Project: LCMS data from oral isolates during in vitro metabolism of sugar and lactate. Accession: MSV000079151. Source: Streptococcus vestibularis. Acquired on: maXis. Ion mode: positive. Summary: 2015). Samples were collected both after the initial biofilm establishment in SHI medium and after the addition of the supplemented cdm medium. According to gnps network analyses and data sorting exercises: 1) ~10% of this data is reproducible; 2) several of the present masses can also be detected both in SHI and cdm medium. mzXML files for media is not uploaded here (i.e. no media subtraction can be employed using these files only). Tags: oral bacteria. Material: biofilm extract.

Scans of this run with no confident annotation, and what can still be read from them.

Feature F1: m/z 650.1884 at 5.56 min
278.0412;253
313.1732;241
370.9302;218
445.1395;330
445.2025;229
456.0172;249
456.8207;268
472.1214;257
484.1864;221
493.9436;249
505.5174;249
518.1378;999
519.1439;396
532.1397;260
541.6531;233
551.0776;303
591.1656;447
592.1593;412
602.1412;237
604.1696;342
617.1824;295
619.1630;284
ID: Losses from the precursor: C5H8O4 to 518.1378. Tentative formulas, best first: C33H32NO13+, score 0.17. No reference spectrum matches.

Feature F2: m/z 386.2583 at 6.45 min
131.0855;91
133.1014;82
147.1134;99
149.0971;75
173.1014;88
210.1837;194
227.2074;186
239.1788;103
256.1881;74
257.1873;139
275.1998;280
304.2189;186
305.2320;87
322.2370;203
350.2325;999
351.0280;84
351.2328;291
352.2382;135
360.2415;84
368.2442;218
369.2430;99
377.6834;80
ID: C20H36NO6+; most likely C20H35NO6 as [M+H]+. No structure assigned.
Assigned peaks: m/z 131.0855 C10H11+; m/z 133.1014 C10H13+; m/z 149.0971 C10H13O+; m/z 210.1837 C13H24NO+ (loss of C7H12O5); m/z 239.1788 C18H23+ (loss of C2H13NO6); m/z 256.1881 C14H26NO3+ (loss of C6H10O3); m/z 257.1873 C18H25O+ (loss of C2H11NO5); m/z 275.1998 C18H27O2+ (loss of C2H9NO4); m/z 305.2320 C16H33O5+ (loss of C4H3NO); m/z 322.2370 C19H32NO3+ (loss of CH2O2 + H2O); m/z 350.2325 C20H32NO4+ (loss of 2 H2O); m/z 360.2415 C18H34NO6+ (loss of C2H2); m/z 368.2442 C20H34NO5+ (loss of H2O)

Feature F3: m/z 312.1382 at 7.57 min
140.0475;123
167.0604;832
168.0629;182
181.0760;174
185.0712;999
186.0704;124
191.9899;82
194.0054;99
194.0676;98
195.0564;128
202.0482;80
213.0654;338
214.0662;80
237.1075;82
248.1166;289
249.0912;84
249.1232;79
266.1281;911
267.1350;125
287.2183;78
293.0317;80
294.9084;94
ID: C17H18N3O3+; most likely C17H17N3O3 as [M+H]+. No structure assigned. A better scan would help confirm this.
Assigned peaks: m/z 140.0475 C10H6N+ (loss of C7H12N2O3); m/z 167.0604 C11H7N2+ (loss of C6H11NO3); m/z 181.0760 C12H9N2+ (loss of C5H9NO3); m/z 185.0712 C11H9N2O+ (loss of C6H9NO2); m/z 195.0564 C12H7N2O+ (loss of C5H11NO2); m/z 202.0482 C11H8NO3+ (loss of C6H10N2); m/z 213.0654 C12H9N2O2+ (loss of C5H9NO); m/z 248.1166 C16H14N3+ (loss of CH2O2 + H2O); m/z 266.1281 C16H16N3O+ (loss of CH2O2)
Possible structures for C17H17N3O3 [M+H]+ (probability): CC(C)C(NC(=O)c1cc2c(cn1)[nH]c1ccccc12)C(=O)O (0.13); none of these (0.87)

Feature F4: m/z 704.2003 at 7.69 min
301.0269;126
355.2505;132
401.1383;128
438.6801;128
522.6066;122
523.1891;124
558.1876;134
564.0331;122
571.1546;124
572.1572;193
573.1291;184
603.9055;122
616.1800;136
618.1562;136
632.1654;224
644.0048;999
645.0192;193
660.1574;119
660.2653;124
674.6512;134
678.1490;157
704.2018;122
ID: Losses from the precursor: C5H8O4 to 572.1572. Formula: undetermined. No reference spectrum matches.

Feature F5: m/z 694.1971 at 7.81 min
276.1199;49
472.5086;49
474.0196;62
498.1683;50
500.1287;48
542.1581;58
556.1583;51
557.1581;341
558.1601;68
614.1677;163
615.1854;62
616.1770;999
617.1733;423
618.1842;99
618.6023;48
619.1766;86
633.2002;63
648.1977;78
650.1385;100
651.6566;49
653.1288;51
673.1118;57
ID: Tentative formulas, best first: C31H36NO17+, score 0.19. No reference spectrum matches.

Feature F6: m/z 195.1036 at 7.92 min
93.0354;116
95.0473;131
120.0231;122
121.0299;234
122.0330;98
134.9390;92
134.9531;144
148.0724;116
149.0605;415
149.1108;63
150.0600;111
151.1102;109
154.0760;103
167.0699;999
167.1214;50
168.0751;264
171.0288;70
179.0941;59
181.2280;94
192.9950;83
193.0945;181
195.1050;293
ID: C11H15O3+; most likely C11H14O3 as [M+H]+. No structure assigned.
Assigned peaks: m/z 95.0473 C6H7O+ (loss of C5H8O2); m/z 121.0299 C7H5O2+ (loss of C4H10O); m/z 149.0605 C9H9O2+ (loss of C2H6O); m/z 151.1102 C10H15O+ (loss of CO2); m/z 167.0699 C9H11O3+ (loss of C2H4)
Possible structures for C11H14O3 [M+H]+ (probability): Butyl paraben, CCCCOC(=O)c1ccc(O)cc1 (0.11); Ethyl 4-ethoxybenzoate, CCOC(=O)c1ccc(OCC)cc1 (0.04); none of these (0.85)

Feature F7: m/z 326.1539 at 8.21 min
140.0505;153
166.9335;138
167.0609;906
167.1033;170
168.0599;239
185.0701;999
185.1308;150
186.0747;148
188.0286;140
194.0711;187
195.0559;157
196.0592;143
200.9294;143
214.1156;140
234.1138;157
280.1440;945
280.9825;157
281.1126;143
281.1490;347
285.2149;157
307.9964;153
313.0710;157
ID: C18H20N3O3+; most likely C18H19N3O3 as [M+H]+. No structure assigned. A better scan would help confirm this.
Assigned peaks: m/z 140.0505 C10H6N+ (loss of C8H14N2O3); m/z 167.0609 C11H7N2+ (loss of C7H13NO3); m/z 185.0701 C11H9N2O+ (loss of C7H11NO2); m/z 185.1308 C14H17+ (loss of C4H3N3O3); m/z 194.0711 C12H8N3+ (loss of C6H12O3); m/z 195.0559 C12H7N2O+ (loss of C6H13NO2); m/z 234.1138 C13H16NO3+ (loss of C5H4N2); m/z 280.1440 C17H18N3O+ (loss of CH2O2)

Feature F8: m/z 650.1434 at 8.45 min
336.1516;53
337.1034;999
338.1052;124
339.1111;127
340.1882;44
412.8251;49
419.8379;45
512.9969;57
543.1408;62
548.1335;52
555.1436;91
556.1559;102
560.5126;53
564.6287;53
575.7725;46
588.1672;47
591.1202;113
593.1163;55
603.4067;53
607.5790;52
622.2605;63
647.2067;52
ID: Tentative formulas, best first: C25H32NO17S+, score 0.18. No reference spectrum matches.

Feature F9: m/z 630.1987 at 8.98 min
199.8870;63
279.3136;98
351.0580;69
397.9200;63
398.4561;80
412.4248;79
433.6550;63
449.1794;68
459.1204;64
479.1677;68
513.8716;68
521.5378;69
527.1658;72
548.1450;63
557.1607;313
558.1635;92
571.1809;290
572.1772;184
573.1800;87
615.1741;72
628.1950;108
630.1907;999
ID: Formula: undetermined. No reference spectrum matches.

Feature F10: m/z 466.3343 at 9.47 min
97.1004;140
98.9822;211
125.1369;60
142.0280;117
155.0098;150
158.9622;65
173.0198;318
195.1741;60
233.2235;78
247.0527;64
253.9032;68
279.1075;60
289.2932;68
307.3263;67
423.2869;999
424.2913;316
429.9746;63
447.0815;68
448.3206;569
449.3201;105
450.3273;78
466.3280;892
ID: C23H49NO6P+; most likely C23H48NO6P as [M+H]+. No structure assigned. Class: Glycerophospholipids.
Assigned peaks: m/z 97.1004 C7H13+; m/z 98.9822 H4O4P+; m/z 155.0098 C3H8O5P+; m/z 173.0198 C3H10O6P+; m/z 195.1741 C13H23O+; m/z 233.2235 C17H29+; m/z 423.2869 C21H44O6P+ (loss of C2H5N); m/z 448.3206 C23H47NO5P+ (loss of H2O); m/z 466.3280 C23H49NO6P+ (precursor)

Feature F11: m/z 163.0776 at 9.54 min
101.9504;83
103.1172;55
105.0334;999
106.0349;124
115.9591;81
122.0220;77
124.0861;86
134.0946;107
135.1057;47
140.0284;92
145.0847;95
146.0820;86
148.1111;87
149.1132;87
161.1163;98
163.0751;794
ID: C10H11O2+; most likely C10H10O2 as [M+H]+. No structure assigned. A better scan would help confirm this.
Assigned peaks: m/z 105.0334 C7H5O+ (loss of C3H6O); m/z 163.0751 C10H11O2+ (precursor)
Possible structures for C10H10O2 [M+H]+ (probability): Benzoylacetone, CC(=O)CC(=O)c1ccccc1 (0.31); 5-ethoxy-2-benzofuran, CCOc1ccc2cocc2c1 (0.09); Allyl benzoate, C=CCOC(=O)c1ccccc1 (0.09); none of these (0.51)

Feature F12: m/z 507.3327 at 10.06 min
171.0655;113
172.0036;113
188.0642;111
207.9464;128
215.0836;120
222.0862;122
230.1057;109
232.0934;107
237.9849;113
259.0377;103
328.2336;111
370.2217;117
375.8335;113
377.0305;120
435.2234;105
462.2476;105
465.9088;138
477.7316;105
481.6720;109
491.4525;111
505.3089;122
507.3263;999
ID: Best ion formula, uncertain: C29H47O7+. A better scan would help confirm this. Much of the strong signal is not assigned to this ion.

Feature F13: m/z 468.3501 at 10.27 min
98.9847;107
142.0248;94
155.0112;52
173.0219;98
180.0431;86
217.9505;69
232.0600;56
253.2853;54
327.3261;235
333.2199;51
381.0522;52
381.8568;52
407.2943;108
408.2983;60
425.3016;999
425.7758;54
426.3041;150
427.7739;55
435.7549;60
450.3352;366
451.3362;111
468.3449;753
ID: A weak lead: LPE O-18:0, C23H50NO6P, [M+H]+. A better scan would help confirm this.
Assigned peaks: m/z 98.9847 H4O4P+; m/z 142.0248 C2H9NO4P+; m/z 327.3261 C21H43O2+ (loss of C2H8NO4P); m/z 407.2943 C21H44O5P+ (loss of C2H7NO); m/z 425.3016 C21H46O6P+ (loss of C2H5N); m/z 450.3352 C23H49NO5P+ (loss of H2O); m/z 468.3449 C23H51NO6P+ (precursor)

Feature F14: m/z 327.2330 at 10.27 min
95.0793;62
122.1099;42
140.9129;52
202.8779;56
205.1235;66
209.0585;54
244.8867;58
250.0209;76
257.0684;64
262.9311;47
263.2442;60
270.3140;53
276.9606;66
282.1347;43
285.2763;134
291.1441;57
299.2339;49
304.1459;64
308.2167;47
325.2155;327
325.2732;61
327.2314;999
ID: Best ion formula, uncertain: C20H32NaO2+. Another ion of the same compound would help confirm this.

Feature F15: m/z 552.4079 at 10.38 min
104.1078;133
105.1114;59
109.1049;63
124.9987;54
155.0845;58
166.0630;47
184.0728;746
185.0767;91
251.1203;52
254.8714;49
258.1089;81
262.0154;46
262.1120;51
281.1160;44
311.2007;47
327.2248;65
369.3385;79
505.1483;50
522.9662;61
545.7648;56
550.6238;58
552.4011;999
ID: A weak lead: LPC 20:0, C28H58NO7P, [M+H]+.
Assigned peaks: m/z 104.1078 C5H14NO+; m/z 124.9987 C2H6O4P+; m/z 184.0728 C5H15NO4P+; m/z 311.2007 C14H32O5P+; m/z 552.4011 C28H59NO7P+ (precursor)

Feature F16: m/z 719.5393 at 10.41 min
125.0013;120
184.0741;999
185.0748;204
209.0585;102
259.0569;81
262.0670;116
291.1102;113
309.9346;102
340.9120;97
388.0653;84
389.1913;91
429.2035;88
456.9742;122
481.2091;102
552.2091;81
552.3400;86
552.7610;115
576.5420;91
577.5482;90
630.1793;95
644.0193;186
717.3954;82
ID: A weak lead: PC 30:2, C38H72NO8P, [M+NH4]+.
Assigned peaks: m/z 125.0013 C2H6O4P+

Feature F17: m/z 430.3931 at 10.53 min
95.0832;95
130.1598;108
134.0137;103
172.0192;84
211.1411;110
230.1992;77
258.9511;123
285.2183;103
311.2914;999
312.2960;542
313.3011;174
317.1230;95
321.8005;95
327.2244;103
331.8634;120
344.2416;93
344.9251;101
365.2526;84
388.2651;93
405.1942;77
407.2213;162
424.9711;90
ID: Best ion formula, uncertain: C25H52NO4+. A better scan would help confirm this.

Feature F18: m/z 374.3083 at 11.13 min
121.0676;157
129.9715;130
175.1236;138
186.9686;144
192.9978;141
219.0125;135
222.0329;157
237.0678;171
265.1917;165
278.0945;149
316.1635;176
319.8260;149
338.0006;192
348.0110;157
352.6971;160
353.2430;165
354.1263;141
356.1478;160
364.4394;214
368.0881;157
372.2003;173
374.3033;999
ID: Best ion formula, uncertain: C22H41NNaO2+. Another ion of the same compound would help confirm this. Much of the strong signal is not assigned to this ion.

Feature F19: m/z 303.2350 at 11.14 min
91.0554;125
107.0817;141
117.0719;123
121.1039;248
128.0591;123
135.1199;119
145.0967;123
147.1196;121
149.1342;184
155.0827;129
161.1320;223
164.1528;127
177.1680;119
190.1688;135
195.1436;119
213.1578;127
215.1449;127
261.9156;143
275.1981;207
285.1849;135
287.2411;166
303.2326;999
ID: Best ion formula, uncertain: C20H31O2+. Much of the strong signal is not assigned to this ion.

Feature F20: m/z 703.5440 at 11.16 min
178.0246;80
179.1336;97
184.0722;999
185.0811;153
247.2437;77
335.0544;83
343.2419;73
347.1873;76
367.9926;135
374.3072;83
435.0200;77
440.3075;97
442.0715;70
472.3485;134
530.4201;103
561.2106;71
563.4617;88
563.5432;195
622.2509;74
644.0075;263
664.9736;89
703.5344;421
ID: Best ion formula, uncertain: C38H76N2O7P+.
Assigned peaks: m/z 178.0246 C5H9NO4P+; m/z 184.0722 C5H15NO4P+; m/z 185.0811 C9H13O4+; m/z 247.2437 C18H31+; m/z 374.3072 C24H40NO2+; m/z 440.3075 C21H47NO6P+; m/z 703.5344 C38H76N2O7P+ (precursor)

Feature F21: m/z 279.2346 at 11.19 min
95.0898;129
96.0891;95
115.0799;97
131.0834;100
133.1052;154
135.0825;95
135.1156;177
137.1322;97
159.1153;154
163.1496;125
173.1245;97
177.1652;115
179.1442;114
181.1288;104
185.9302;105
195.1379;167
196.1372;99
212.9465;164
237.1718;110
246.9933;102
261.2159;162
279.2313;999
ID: Best ion formula, uncertain: C18H31O2+.

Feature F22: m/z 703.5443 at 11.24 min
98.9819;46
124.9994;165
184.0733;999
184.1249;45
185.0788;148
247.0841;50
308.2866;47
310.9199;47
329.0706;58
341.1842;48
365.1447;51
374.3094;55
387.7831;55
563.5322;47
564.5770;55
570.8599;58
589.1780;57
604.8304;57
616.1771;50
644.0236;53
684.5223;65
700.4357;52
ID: Best ion formula, uncertain: C38H76N2O7P+.
